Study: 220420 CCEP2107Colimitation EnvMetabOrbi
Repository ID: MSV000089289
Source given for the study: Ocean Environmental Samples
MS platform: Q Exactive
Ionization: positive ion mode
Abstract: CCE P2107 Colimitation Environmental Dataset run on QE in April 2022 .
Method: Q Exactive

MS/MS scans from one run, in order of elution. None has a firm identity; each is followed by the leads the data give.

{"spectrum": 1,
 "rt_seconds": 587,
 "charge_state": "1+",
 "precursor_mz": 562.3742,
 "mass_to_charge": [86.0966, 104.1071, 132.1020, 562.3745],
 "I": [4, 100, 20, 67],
 "ion": ["C5H12N+", "C5H14NO+", "C6H14NO2+", "C32H52NO7+ precursor"]}
[M+H]+ of C32H51NO7; a weak lead is LDGCC 22:6, CCC=CCC=CCC=CCC=CCC=CCC=CCCC(=O)OCC(O)COC(OCC[N+](C)(C)C)C(=O)[O-] or something close to it. Class: Glycerolipids.
Structure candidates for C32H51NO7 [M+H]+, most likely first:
- 0.67 LDGCC 22:6, CCC=CCC=CCC=CCC=CCC=CCC=CCCC(=O)OCC(O)COC(OCC[N+](C)(C)C)C(=O)[O-]
- 0.03 CCC=CCC=CCC=CCC=CCC=CCC=CCCC(=O)OC(CO)COC(OCC[N+](C)(C)C)C(=O)[O-] (in silico)
- 0.30 not listed

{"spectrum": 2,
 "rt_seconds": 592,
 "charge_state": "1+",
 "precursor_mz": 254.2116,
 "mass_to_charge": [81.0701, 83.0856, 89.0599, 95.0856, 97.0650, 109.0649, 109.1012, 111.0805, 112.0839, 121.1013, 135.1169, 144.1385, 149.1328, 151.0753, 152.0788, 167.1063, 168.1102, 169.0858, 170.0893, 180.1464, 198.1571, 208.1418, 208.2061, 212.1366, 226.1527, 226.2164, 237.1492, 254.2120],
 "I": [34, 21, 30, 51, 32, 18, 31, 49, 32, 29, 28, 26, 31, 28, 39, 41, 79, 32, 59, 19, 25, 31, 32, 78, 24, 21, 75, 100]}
The ion is C15H28NO2+. A better scan would help confirm this.

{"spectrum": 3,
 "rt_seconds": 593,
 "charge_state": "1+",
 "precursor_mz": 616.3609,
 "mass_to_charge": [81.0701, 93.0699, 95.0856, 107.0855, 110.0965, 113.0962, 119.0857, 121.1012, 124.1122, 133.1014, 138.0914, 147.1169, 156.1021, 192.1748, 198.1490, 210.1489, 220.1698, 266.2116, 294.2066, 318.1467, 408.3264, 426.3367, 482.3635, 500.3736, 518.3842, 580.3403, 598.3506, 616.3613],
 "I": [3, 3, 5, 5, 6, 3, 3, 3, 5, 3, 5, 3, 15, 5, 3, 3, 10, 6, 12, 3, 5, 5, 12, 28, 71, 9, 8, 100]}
Precursor loses H2O to 598.3506, 2 H2O to 580.3403, H3PO4 to 518.3842. Fragments with one fitting formula: 156.1021 C8H14NO2+, 138.0914 C8H12NO+, 124.1122 C8H14N+, 110.0965 C7H12N+, 107.0855 C8H11+, 95.0856 C7H11+. Formula candidates: C33H55KNO7+ (score 0.26, explains 100%).

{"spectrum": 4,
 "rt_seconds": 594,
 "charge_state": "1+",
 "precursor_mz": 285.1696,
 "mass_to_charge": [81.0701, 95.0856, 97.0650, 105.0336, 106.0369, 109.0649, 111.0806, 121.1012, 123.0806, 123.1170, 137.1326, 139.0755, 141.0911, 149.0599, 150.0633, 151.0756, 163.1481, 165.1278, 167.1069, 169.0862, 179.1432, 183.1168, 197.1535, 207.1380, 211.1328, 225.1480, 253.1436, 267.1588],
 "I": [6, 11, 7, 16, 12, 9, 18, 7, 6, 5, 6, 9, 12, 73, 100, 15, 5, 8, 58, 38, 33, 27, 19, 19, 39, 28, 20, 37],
 "ion": ["C6H9+", "C7H11+ (C8H14O5 lost)", "C6H9O+ (C9H16O4 lost)", "C7H5O+ (C8H20O4 lost)", "", "C7H9O+ (C8H16O4 lost)", "C7H11O+ (C8H14O4 lost)", "C9H13+ (C6H12O5 lost)", "C8H11O+ (C7H14O4 lost)", "C9H15+ (C6H10O5 lost)", "C10H17+ (C5H8O5 lost)", "C8H11O2+ (C7H14O3 lost)", "C8H13O2+ (C7H12O3 lost)", "C9H9O2+ (C6H16O3 lost)", "", "C9H11O2+ (C6H14O3 lost)", "C12H19+ (C3H6O5 lost)", "C11H17O+ (C4H8O4 lost)", "C10H15O2+ (C5H10O3 lost)", "C9H13O3+ (C6H12O2 lost)", "C12H19O+ (C3H6O4 lost)", "C14H15+ (CH10O5 lost)", "C12H21O2+ (C3H4O3 lost)", "C13H19O2+ (C2H6O3 lost)", "C12H19O3+ (C3H6O2 lost)", "C13H21O3+ (C2H4O2 lost)", "C14H21O4+ (CH4O lost)", "C15H23O4+ (H2O lost)"]}
C15H25O5+; most likely C15H24O5 as [M+H]+. No structure assigned.

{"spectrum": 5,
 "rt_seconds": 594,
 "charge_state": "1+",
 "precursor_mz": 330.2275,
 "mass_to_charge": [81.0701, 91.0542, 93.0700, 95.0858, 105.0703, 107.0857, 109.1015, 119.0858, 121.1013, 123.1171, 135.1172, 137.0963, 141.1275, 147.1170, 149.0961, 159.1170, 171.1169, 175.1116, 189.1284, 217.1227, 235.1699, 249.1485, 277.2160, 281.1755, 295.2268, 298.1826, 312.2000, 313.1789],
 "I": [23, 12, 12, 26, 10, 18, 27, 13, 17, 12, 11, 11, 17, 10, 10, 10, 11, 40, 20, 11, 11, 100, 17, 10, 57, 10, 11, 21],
 "ion": ["C6H9+", "C7H7+", "C7H9+", "C7H11+", "C8H9+", "C8H11+", "C8H13+", "C9H11+", "C9H13+", "C9H15+", "C10H15+ (C7H17NO5 lost)", "C9H13O+ (C8H19NO4 lost)", "C9H17O+ (C8H15NO4 lost)", "C11H15+ (C6H17NO5 lost)", "C10H13O+ (C7H19NO4 lost)", "C12H15+ (C5H17NO5 lost)", "C13H15+ (C4H17NO5 lost)", "C12H15O+ (C5H17NO4 lost)", "", "C14H17O2+ (C3H15NO3 lost)", "C15H23O2+ (C2H9NO3 lost)", "C15H21O3+ (C2H11NO2 lost)", "", "C16H25O4+ (CH7NO lost)", "", "", "", ""]}
C17H32NO5+; most likely C17H28O5 as [M+NH4]+. No structure assigned. A better scan would help confirm this.

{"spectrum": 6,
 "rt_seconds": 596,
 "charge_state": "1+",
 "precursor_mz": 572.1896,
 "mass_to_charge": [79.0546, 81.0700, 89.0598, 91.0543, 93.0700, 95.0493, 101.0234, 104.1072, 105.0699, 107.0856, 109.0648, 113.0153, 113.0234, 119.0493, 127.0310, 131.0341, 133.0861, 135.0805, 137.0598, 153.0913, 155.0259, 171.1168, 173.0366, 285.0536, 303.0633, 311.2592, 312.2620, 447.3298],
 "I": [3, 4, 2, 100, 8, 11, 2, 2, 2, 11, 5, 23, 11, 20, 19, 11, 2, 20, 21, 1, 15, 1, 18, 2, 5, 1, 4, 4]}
Fragments with one fitting formula: 137.0598 C8H9O2+, 135.0805 C9H11O+, 131.0341 C5H7O4+, 113.0234 C5H5O3+, 107.0856 C8H11+, 95.0493 C6H7O+, 93.0700 C7H9+, 91.0543 C7H7+. Formula candidates: C25H35NO12P+ (score 0.20, explains 94%).

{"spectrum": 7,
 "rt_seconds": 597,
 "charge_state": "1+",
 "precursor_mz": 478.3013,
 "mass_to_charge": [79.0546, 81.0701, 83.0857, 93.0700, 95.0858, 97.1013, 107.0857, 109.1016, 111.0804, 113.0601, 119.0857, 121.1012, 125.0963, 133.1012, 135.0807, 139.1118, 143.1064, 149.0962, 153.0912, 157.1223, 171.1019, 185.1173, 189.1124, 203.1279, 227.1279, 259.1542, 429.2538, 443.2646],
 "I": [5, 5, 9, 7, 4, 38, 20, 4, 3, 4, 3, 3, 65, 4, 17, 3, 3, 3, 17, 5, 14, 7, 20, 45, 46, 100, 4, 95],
 "ion": ["C6H7+", "C6H9+", "C6H11+", "C7H9+", "C7H11+", "C7H13+", "C8H11+", "C8H13+", "", "", "", "", "C8H13O+", "", "C9H11O+", "", "", "", "C9H13O2+", "C9H17O2+", "C9H15O3+", "C10H17O3+", "C9H17O4+", "C10H19O4+", "C12H19O4+", "C13H23O5+", "", "C23H39O8+ (H2O + NH3 lost)"]}
Tentative composition C23H44NO9+.

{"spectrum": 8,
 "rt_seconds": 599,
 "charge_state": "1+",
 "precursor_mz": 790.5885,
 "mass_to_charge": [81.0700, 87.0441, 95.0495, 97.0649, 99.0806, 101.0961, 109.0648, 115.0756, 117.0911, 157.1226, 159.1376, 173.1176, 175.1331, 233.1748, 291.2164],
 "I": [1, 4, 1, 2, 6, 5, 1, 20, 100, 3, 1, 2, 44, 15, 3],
 "ion": ["", "", "", "", "C6H11O+", "C6H13O+", "", "C6H11O2+", "C6H13O2+", "", "", "", "C9H19O3+", "C12H25O4+", ""]}
[M+NH4]+ of C39H80O14, probably CC(O)COC(C)COC(C)COC(C)COC(C)COC(C)COC(C)COC(C)COC(C)COC(C)COC(C)COC(C)COC(C)CO. Class: Organooxygen compounds.
Structure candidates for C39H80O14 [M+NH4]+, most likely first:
- 0.76 CC(O)COC(C)COC(C)COC(C)COC(C)COC(C)COC(C)COC(C)COC(C)COC(C)COC(C)COC(C)COC(C)CO
- 0.24 not listed

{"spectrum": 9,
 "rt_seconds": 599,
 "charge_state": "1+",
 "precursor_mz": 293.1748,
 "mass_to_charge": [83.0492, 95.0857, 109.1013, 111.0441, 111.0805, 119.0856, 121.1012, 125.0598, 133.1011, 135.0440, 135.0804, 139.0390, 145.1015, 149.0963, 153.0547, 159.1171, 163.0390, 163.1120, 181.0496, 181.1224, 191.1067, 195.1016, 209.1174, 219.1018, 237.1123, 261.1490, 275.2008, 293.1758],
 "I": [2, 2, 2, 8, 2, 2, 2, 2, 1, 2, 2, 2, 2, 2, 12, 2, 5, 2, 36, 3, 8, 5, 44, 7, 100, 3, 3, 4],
 "ion": ["", "", "", "C6H7O2+ (C11H18O2 lost)", "", "", "", "", "", "", "", "", "", "", "C8H9O3+ (C9H16O lost)", "", "C9H7O3+ (C8H18O lost)", "", "C9H9O4+ (C8H16 lost)", "", "C12H15O2+ (C5H10O2 lost)", "C11H15O3+ (C6H10O lost)", "C12H17O3+ (C5H8O lost)", "C13H15O3+ (C4H10O lost)", "C13H17O4+ (C4H8 lost)", "", "", "C17H25O4+ precursor"]}
C17H25O4+; most likely C17H24O4 as [M+H]+. No structure assigned.

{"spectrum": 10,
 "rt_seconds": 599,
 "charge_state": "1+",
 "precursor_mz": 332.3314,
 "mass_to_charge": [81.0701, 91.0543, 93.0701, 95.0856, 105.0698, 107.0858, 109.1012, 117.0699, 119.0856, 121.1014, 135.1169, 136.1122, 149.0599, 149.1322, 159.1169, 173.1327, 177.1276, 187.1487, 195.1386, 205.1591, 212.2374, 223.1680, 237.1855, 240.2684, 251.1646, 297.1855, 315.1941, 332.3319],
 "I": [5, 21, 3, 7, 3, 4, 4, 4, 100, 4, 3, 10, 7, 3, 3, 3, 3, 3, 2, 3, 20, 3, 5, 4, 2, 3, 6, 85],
 "ion": ["C6H9+", "C7H7+", "", "C7H11+", "", "C8H11+", "", "", "C9H11+", "", "", "C9H14N+ (C14H28 lost)", "", "", "", "", "", "", "", "", "C14H30N+ (C9H12 lost)", "", "", "", "", "", "", "C23H42N+ precursor"]}
The ion is C23H42N+. A better scan would help confirm this.

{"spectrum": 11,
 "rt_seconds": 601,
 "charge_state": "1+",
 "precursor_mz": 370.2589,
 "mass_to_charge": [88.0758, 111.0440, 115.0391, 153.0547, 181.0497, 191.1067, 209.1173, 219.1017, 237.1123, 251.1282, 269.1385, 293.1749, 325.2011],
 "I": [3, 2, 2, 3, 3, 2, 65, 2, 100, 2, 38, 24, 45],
 "ion": ["", "", "", "", "", "", "C12H17O3+ (C8H19NO2 lost)", "", "", "", "C14H21O5+ (C6H15N lost)", "C17H25O4+ (C3H11NO lost)", "C18H29O5+ (C2H7N lost)"]}
Tentative composition C20H36NO5+.

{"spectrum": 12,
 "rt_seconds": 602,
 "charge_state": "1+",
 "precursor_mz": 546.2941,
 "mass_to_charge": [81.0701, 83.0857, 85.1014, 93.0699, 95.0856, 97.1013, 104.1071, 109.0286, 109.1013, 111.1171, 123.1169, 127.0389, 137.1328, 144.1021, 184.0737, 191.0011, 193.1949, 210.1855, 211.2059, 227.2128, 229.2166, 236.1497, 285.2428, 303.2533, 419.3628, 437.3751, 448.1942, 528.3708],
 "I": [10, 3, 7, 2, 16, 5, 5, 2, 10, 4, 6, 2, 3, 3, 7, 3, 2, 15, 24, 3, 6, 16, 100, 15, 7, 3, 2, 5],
 "ion": ["C6H9+", "", "C6H13+", "", "C7H11+", "C7H13+", "", "", "C8H13+", "C8H15+", "C9H15+", "", "", "", "", "", "", "C13H24NO+", "C14H27O+", "", "C14H29O2+", "C10H22NO5+", "C17H33O3+", "C17H35O4+", "", "", "", ""]}
Tentatively the lipid SQMG 14:0 (C23H44O11S, [M+NH4]+).

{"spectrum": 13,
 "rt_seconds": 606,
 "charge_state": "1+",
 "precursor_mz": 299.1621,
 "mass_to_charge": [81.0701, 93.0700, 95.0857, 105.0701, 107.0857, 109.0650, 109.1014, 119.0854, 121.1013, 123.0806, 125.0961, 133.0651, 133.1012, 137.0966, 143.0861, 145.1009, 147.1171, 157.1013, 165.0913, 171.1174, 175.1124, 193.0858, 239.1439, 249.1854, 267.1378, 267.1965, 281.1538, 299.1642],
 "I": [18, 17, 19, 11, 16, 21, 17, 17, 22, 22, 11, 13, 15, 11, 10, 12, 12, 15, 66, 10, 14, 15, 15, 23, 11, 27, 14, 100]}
Fragments with one fitting formula: 171.1174 C13H15+, 165.0913 C10H13O2+, 157.1013 C12H13+, 147.1171 C11H15+, 145.1009 C11H13+, 143.0861 C11H11+, 137.0966 C9H13O+, 133.1012 C10H13+, 125.0961 C8H13O+, 123.0806 C8H11O+, 121.1013 C9H13+, 119.0854 C9H11+, 109.1014 C8H13+, 109.0650 C7H9O+, 107.0857 C8H11+, 105.0701 C8H9+, 95.0857 C7H11+, 93.0700 C7H9+, 81.0701 C6H9+.

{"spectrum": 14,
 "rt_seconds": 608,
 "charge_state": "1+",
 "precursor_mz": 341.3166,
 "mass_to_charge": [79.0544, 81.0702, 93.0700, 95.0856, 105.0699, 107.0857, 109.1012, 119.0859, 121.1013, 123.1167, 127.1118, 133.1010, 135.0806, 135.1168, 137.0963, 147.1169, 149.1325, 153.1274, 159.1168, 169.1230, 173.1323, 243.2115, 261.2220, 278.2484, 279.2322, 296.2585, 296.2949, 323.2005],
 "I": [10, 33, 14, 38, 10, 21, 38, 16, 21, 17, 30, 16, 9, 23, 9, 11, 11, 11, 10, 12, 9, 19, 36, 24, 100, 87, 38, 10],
 "ion": ["C6H7+", "C6H9+", "C7H9+", "C7H11+", "C8H9+", "C8H11+", "C8H13+", "C9H11+", "C9H13+", "C9H15+", "C8H15O+", "C10H13+", "C9H11O+", "C10H15+", "C9H13O+", "C11H15+ (C9H26N2O2 lost)", "C11H17+ (C9H24N2O2 lost)", "C10H17O+ (C10H24N2O lost)", "C12H15+ (C8H26N2O2 lost)", "C10H17O2+ (C10H24N2 lost)", "C13H17+ (C7H24N2O2 lost)", "", "", "C18H32NO+ (C2H9NO lost)", "", "C18H34NO2+ (C2H7N lost)", "C19H38NO+ (CH3NO lost)", ""]}
Tentative composition C20H41N2O2+. Another ion of the same compound would help confirm this.

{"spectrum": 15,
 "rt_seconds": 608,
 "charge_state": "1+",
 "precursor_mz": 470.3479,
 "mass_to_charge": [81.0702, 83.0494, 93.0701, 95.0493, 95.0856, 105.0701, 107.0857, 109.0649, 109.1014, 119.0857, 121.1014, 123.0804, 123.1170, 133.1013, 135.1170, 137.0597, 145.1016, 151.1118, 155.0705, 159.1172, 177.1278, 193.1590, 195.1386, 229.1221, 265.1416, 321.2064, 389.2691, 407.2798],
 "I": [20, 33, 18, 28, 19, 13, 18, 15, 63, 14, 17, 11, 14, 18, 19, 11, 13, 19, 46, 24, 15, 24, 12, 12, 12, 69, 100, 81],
 "ion": ["C6H9+", "C5H7O+", "C7H9+", "C6H7O+", "C7H11+", "C8H9+", "C8H11+", "C7H9O+", "C8H13+", "C9H11+", "C9H13+", "C8H11O+", "C9H15+", "C10H13+", "C10H15+", "C8H9O2+", "C11H13+", "C10H15O+", "C8H11O3+", "C12H15+", "C12H17O+", "C13H21O+", "C12H19O2+", "C15H17O2+", "", "", "C24H37O4+ (C2H11NO2 lost)", "C24H39O5+ (C2H9NO lost)"]}
Tentative composition C26H48NO6+.

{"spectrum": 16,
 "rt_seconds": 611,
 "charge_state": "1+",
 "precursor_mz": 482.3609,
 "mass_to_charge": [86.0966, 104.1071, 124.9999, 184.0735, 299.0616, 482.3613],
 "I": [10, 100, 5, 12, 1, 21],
 "ion": ["C5H12N+", "C5H14NO+", "C2H6O4P+", "C5H15NO4P+", "", "C24H53NO6P+ precursor"]}
Probably LPC O-16:0, C24H52NO6P, as [M+H]+.

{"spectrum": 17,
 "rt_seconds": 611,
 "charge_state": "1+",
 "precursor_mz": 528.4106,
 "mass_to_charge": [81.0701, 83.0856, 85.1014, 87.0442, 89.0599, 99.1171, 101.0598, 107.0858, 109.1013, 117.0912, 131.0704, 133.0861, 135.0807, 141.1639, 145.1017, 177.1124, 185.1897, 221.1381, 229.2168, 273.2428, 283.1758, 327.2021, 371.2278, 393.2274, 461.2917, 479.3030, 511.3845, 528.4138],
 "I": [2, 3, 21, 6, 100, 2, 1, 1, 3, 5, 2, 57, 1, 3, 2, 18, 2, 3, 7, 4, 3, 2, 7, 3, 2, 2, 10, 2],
 "ion": ["", "", "C6H13+", "C4H7O2+", "C4H9O2+", "", "", "", "", "C6H13O2+", "", "C6H13O3+", "", "", "", "C8H17O4+", "", "", "C14H29O2+", "C16H33O3+", "", "", "C16H35O9+ (C10H23N lost)", "", "", "", "C26H55O9+ (NH3 lost)", "C26H58NO9+ precursor"]}
[M+NH4]+ of C26H54O9; a weak lead is CCCCCCCCCCOCCOCCOCCOCCOCCOCCOCCOCCO or something close to it. Class: Organooxygen compounds.
Structure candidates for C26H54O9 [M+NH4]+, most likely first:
- 0.69 CCCCCCCCCCOCCOCCOCCOCCOCCOCCOCCOCCO
- 0.31 not listed

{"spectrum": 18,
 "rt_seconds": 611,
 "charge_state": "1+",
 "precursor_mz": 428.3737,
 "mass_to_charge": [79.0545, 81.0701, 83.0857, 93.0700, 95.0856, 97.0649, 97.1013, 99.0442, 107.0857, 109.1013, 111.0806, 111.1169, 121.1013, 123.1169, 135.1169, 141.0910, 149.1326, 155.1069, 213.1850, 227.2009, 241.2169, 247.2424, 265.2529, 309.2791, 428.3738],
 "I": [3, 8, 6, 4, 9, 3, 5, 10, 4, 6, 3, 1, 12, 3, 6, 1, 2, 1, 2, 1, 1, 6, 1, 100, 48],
 "ion": ["", "C6H9+", "C6H11+", "C7H9+", "C7H11+", "", "C7H13+", "C5H7O2+", "C8H11+", "C8H13+", "", "", "C9H13+", "", "C10H15+", "", "", "", "", "", "", "", "", "C20H37O2+ (C5H13NO2 lost)", "C25H50NO4+ precursor"]}
C25H50NO4+; most likely C25H50NO4 as [M]+. No structure assigned.

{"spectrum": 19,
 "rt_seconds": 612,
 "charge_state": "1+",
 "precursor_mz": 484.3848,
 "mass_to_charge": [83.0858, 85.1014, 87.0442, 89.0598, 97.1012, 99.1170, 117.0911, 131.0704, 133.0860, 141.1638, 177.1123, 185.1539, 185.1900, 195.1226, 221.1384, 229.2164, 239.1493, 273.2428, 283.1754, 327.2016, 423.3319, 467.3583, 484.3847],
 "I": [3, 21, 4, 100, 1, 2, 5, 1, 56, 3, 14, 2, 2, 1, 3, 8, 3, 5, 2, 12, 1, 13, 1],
 "ion": ["", "C6H13+", "", "C4H9O2+", "", "", "C6H13O2+", "", "C6H13O3+", "", "C8H17O4+", "", "", "", "", "C14H29O2+", "", "", "", "C14H31O8+ (C10H23N lost)", "", "C24H51O8+ (NH3 lost)", "C24H54NO8+ precursor"]}
[M+NH4]+ of C24H50O8; a weak lead is CCCCCCCCCCOCCOCCOCCOCCOCCOCCOCCO or something close to it. Class: Organooxygen compounds.
Structure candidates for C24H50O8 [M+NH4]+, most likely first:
- 0.66 CCCCCCCCCCOCCOCCOCCOCCOCCOCCOCCO
- 0.34 not listed
